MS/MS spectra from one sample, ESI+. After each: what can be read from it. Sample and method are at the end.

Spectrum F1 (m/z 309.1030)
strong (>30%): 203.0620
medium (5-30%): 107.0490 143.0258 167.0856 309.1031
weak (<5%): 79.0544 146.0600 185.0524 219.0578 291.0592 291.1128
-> Ranked ion formulas (unconfirmed): C19H18O2P+ 0.80. The first would be C19H17O2P as [M+H]+. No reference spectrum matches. RT = 208 s

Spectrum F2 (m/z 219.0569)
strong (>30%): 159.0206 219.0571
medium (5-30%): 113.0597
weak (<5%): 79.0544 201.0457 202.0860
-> Best ion formula, uncertain: C12H12O2P+. RT = 213 s

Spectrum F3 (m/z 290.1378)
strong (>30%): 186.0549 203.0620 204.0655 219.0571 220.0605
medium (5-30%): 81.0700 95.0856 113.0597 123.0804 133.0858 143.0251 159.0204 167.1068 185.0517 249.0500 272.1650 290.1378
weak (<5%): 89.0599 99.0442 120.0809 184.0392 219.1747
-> C16H20NO4+; most likely C16H19NO4 as [M+H]+. No structure assigned. (p = 0.78). RT = 214 s.
Peak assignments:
  290.1378: precursor
  220.0605: C11H10NO4+ (loss of C5H10)
  204.0655: C11H10NO3+ (loss of C5H10O)
  186.0549: C11H8NO2+ (loss of C5H12O2)
  167.1068: C10H15O2+ (loss of C6H5NO2)
  123.0804: C8H11O+ (loss of C8H9NO3)
  113.0597: C6H9O2+ (loss of C10H11NO2)
  95.0856: C7H11+ (loss of C9H9NO4)
  81.0700: C6H9+

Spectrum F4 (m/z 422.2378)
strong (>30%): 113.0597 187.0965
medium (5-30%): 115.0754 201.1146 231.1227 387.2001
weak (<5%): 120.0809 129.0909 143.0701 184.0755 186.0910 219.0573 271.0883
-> Best ion formula, uncertain: C19H36NO9+. (p = 0.84). RT = 219 s.
Peak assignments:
  387.2001: C19H31O8+ (loss of H2O + NH3)
  231.1227: C11H19O5+ (loss of C8H17NO4)
  201.1146: C13H15NO+•
  187.0965: C9H15O4+
  115.0754: C6H11O2+
  113.0597: C6H9O2+

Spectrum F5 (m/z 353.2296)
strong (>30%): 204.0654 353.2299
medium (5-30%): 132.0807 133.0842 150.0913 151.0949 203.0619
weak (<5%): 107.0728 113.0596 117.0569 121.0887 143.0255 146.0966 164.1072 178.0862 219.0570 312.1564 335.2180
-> Best ion formula, uncertain: C20H33O5+. This scan alone may not settle the call. Some main peaks are unassigned, so the spectrum may be mixed. RT = 223 s

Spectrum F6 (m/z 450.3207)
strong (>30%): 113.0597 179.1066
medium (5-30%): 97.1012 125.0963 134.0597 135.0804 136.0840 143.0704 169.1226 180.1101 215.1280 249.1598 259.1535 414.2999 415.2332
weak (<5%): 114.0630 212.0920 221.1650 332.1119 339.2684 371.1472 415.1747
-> C26H44NO5+; most likely C26H43NO5 as [M+H]+. No structure assigned. (p = 0.72). RT = 243 s.
Possible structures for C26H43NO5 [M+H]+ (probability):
  glycodeoxycholic acid, CC(CCC(=O)NCC(=O)O)C1CCC2C3CCC4CC(O)CCC4(C)C3CC(O)C12C, p=0.34
  something else, p=0.66
Peak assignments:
  414.2999: C26H40NO3+ (loss of 2 H2O)
  259.1535: C13H23O5+ (loss of C13H21N)
  215.1280: C11H19O4+
  212.0920: C10H14NO4+
  179.1066: C11H15O2+
  169.1226: C10H17O2+
  143.0704: C7H11O3+
  135.0804: C9H11O+
  134.0597: C8H8NO+
  125.0963: C8H13O+
  113.0597: C6H9O2+
  97.1012: C7H13+

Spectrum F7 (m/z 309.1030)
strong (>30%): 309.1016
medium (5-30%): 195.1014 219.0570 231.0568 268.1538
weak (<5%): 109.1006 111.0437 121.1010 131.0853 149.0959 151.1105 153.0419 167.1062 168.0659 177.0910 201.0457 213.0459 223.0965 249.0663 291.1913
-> Neutral losses: C6H6 to 231.0568. Small ions: 168.0659 C8H10NO3+. No formula scored well. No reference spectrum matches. RT = 246 s

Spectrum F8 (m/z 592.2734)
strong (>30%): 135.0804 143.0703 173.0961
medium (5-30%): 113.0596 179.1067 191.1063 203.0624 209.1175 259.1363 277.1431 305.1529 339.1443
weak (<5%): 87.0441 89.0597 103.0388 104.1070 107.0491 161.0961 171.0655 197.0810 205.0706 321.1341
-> C30H42NO11+; most likely C30H38O11 as [M+NH4]+. No structure assigned. Class: Benzene and substituted derivatives. (p = 0.80). RT = 253 s.
Peak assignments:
  339.1443: C17H23O7+
  305.1529: C21H21O2+
  277.1431: C16H21O4+
  209.1175: C12H17O3+
  205.0706: C8H13O6+
  191.1063: C12H15O2+
  179.1067: C11H15O2+
  173.0961: C12H13O+
  143.0703: C7H11O3+
  135.0804: C9H11O+
  113.0596: C6H9O2+

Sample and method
Organism or sample type: Homo sapiens
Acquired on: Q Exactive
Preparation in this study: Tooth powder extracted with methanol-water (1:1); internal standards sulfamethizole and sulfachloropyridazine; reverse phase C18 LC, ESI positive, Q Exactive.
Extract: methanol-water (1:1)
Method: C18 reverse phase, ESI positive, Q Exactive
Clinical group: no disease reported
Material: tooth powder
Study: phase2 1000 teeth
